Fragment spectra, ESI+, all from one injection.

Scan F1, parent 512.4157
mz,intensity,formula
87.0439,3,
89.0595,100,C4H9O2+
90.0629,16,
133.0860,54,C6H13O3+
134.0894,15,
177.1118,5,C8H17O4+
178.1166,2,
277.0364,2,
Call: Tentatively Dodecylheptaglycol, CCCCCCCCCCCCOCCOCCOCCOCCOCCOCCOCCO or a related isomer (C26H54O8, [M+NH4]+). Likely class: Organooxygen compounds. tR 820 s.
Chance of each structure for C26H54O8 [M+NH4]+: Dodecylheptaglycol, CCCCCCCCCCCCOCCOCCOCCOCCOCCOCCOCCO (0.34); none of these (0.66)

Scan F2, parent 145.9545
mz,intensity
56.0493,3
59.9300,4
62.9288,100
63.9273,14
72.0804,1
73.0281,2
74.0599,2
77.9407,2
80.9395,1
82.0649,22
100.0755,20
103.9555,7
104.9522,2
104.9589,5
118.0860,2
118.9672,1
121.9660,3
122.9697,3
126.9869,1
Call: No confident match or formula. tR 823 s.

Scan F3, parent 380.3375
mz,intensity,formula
71.0853,1,
87.0438,1,
89.0595,100,
107.0700,3,
133.0858,30,
151.0964,6,C6H15O4+
177.1123,3,
195.1228,12,C8H19O5+ (loss of C12H27N)
Call: Tentatively 3,6,9,12-Tetraoxatetracosan-1-ol, CCCCCCCCCCCCOCCOCCOCCOCCO or a related isomer (C20H42O5, [M+NH4]+). tR 823 s.
Chance of each structure for C20H42O5 [M+NH4]+: 3,6,9,12-Tetraoxatetracosan-1-ol, CCCCCCCCCCCCOCCOCCOCCOCCO (0.68); 2-[2-[2-(2-dodecan-2-yloxyethoxy)ethoxy]ethoxy]ethanol, CCCCCCCCCCC(C)OCCOCCOCCOCCO (0.09); 2-[2-[2-(2-dodecan-3-yloxyethoxy)ethoxy]ethoxy]ethanol, CCCCCCCCCC(CC)OCCOCCOCCOCCO (0.06); none of these (0.17)

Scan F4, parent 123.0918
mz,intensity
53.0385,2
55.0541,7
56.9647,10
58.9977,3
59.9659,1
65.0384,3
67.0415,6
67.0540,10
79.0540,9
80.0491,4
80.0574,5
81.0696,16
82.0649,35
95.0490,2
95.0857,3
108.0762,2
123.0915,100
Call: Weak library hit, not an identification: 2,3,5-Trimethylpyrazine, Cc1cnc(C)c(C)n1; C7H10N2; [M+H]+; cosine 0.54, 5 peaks. Candidate ion formulas, none certain: C7H11N2+ 0.89. If right, neutral C7H10N2, [M+H]+. Under C7H11N2+: assigned ions: 82.0649 C5H8N+, 81.0696 C6H9+, 80.0491 C5H6N+, 79.0540 C6H7+, 67.0540 C5H7+, 65.0384 C5H5+, 55.0541 C4H7+, 53.0385 C4H5+. tR 823 s.

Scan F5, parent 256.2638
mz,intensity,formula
55.0545,7,C4H7+
57.0701,31,C4H9+ (loss of C12H25NO)
60.0446,100,C2H6NO+ (loss of C14H28)
70.0293,5,
71.0859,9,C5H11+ (loss of C11H23NO)
74.0602,13,C3H8NO+ (loss of C13H26)
88.0760,35,C4H10NO+ (loss of C12H24)
102.0915,14,C5H12NO+ (loss of C11H22)
116.1073,5,C6H14NO+ (loss of C10H20)
198.7827,5,
256.2654,15,precursor
Call: Likely N-tetradecylacetamide, CCCCCCCCCCCCCCNC(C)=O or a close isomer (C16H33NO, [M+H]+). tR 823 s.
Chance of each structure for C16H33NO [M+H]+: N-tetradecylacetamide, CCCCCCCCCCCCCCNC(C)=O (0.71); none of these (0.29)

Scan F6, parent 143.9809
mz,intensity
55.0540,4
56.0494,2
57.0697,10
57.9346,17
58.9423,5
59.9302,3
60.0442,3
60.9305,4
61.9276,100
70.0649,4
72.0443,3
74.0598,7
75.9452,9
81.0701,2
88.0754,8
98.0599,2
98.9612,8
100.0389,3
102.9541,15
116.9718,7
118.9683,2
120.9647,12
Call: Reads as inorganic or metal-containing ion. tR 828 s.

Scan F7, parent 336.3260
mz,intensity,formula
67.0540,65,C5H7+
69.0697,66,C5H9+
71.0853,7,C5H11+
79.0540,19,C6H7+
81.0697,100,C6H9+
83.0853,46,C6H11+
86.0598,8,C4H8NO+
89.0594,28,
91.0540,15,C7H7+
93.0697,27,C7H9+
95.0853,88,C7H11+
97.0646,11,C6H9O+
97.1009,36,C7H13+
100.0755,14,C5H10NO+
105.0695,12,C8H9+
107.0851,16,C8H11+
109.1009,46,C8H13+
111.1170,8,C8H15+
114.0913,10,C6H12NO+
119.0855,16,C9H11+
121.1010,24,C9H13+
123.1166,16,C9H15+
128.1063,8,C7H14NO+
133.1010,13,C10H13+
135.1169,18,C10H15+
137.1325,7,C10H17+ (loss of C12H25NO)
147.1169,13,C11H15+ (loss of C11H27NO)
161.1324,9,C12H17+ (loss of C10H25NO)
Call: Tentatively the lipid FA 22:2 amide (C22H41NO, [M+H]+). tR 828 s.

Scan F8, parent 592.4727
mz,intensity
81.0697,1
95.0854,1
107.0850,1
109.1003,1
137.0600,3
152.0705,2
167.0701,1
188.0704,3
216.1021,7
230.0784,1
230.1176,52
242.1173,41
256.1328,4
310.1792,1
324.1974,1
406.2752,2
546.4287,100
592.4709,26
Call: Candidate ion formulas, none certain: C39H62NO3+ 0.90. Under C39H62NO3+: fragments: 546.4287 C37H56NO2+, 256.1328 C16H18NO2+, 242.1173 C15H16NO2+, 230.1176 C14H16NO2+, 216.1021 C13H14NO2+. Precursor loses C2H6O to 546.4287. tR 829 s.

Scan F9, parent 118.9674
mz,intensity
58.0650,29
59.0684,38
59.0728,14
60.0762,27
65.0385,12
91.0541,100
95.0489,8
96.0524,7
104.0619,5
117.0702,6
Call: Unknown. tR 829 s.

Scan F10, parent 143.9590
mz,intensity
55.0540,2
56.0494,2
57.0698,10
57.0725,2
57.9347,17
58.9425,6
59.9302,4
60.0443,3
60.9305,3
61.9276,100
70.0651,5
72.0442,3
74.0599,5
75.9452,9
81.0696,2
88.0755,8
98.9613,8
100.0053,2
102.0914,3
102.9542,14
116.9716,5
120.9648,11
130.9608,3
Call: Reads as inorganic or metal-containing ion. tR 830 s.

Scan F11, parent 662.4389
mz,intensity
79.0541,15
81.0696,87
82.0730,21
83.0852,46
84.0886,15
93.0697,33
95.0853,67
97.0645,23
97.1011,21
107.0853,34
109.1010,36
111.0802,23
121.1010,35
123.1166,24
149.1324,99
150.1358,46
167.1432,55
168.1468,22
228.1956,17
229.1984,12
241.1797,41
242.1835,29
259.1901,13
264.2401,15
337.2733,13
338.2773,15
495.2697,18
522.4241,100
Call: Candidate ion formulas, none certain: C36H60N3O8+ 0.12. Small ions: 167.1432 C11H19O+, 149.1324 C11H17+, 123.1166 C9H15+, 121.1010 C9H13+, 111.0802 C7H11O+, 109.1010 C8H13+, 107.0853 C8H11+, 97.1011 C7H13+, 97.0645 C6H9O+, 95.0853 C7H11+, 93.0697 C7H9+, 83.0852 C6H11+, 81.0696 C6H9+, 79.0541 C6H7+. tR 830 s.

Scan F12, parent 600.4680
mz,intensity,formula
89.0594,100,C4H9O2+
93.0696,28,C7H9+
95.0853,24,C7H11+
105.0696,22,C8H9+
107.0853,36,C8H11+
109.1009,19,C8H13+
119.0854,37,C9H11+
121.1010,40,C9H13+
131.0854,20,C10H11+
133.0858,52,C6H13O3+
133.1009,30,C10H13+
143.0854,18,C11H11+
145.1011,41,C11H13+
147.1168,17,C11H15+
157.1010,42,C12H13+
159.1168,35,C12H15+
167.1068,28,C10H15O2+
169.1012,15,C13H13+
171.1169,28,C13H15+
173.1328,22,C13H17+
183.1168,19,C14H15+
185.1327,22,C14H17+
195.1167,18,C15H15+
197.1323,24,C15H17+
209.1328,21,C16H17+
211.1482,16,C16H19+
233.1542,15,C15H21O2+
255.1746,23,C18H23O+
Call: Likely Polidocanol, CCCCCCCCCCCCOCCOCCOCCOCCOCCOCCOCCOCCOCCO or a close isomer (C30H62O10, [M+NH4]+). A better scan would help confirm this. tR 830 s.
Chance of each structure for C30H62O10 [M+NH4]+: Polidocanol, CCCCCCCCCCCCOCCOCCOCCOCCOCCOCCOCCOCCOCCO (0.73); none of these (0.27)

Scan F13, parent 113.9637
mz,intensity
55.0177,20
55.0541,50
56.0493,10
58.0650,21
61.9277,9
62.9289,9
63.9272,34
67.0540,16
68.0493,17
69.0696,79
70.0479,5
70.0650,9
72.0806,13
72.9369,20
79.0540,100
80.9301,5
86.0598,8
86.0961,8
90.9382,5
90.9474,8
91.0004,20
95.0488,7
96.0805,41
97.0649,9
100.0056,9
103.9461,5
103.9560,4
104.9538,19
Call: No annotation. tR 831 s.

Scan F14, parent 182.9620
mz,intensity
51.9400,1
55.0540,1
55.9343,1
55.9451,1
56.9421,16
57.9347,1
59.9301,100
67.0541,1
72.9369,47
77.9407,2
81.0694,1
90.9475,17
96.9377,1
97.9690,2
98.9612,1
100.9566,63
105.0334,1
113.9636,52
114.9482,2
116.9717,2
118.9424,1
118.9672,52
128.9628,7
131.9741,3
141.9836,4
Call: Reads as inorganic or metal-containing ion. tR 834 s.

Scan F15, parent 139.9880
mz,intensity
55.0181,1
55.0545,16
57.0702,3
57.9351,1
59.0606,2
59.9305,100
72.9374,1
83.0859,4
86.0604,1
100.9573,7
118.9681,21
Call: Reads as inorganic or metal-containing ion. A better scan would help confirm this. tR 834 s.

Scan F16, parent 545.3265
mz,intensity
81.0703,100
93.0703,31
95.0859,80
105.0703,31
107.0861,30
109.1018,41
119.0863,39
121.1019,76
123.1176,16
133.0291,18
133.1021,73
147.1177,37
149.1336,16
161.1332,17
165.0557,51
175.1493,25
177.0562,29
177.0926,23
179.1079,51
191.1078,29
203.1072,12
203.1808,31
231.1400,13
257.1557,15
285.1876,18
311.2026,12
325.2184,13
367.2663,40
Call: Small ions: 105.0703 C8H9+, 95.0859 C7H11+, 93.0703 C7H9+, 81.0703 C6H9+. tR 836 s.

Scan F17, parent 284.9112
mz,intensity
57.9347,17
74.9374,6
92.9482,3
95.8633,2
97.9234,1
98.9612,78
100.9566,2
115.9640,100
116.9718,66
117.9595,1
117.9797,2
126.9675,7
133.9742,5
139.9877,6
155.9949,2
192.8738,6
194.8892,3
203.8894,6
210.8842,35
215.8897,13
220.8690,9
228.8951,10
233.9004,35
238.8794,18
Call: Reads as inorganic or metal-containing ion. tR 837 s.

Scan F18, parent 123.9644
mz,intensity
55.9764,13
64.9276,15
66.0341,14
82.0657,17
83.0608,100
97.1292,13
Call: Not annotated. tR 838 s.

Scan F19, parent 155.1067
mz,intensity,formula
53.0384,2,
55.0177,2,
55.0541,41,C4H7+ (loss of C5H8O2)
57.0334,3,
57.0697,2,
59.0490,3,
65.0384,7,C5H5+ (loss of C4H10O2)
67.0540,100,C5H7+ (loss of C4H8O2)
67.9346,1,
69.0696,2,
71.0488,1,
72.9369,42,
73.0758,1,
79.0540,7,C6H7+ (loss of C3H8O2)
81.0697,14,C6H9+ (loss of C3H6O2)
90.9475,17,
91.0540,5,C7H7+ (loss of C2H8O2)
93.0700,1,
95.0491,1,
109.1011,2,
113.9636,6,
Call: C9H15O2+; most likely C9H14O2 as [M+H]+. No structure assigned. tR 839 s.

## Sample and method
Sample origin: Piper
Acquired on: Orbitrap ID-X
Preparation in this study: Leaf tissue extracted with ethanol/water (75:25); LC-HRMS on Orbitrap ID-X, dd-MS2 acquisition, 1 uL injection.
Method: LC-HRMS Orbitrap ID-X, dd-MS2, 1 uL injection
Material: leaf
Extract: ethanol/water 75:25
Dataset: Piper Plants LC-HRMS Screening
MassIVE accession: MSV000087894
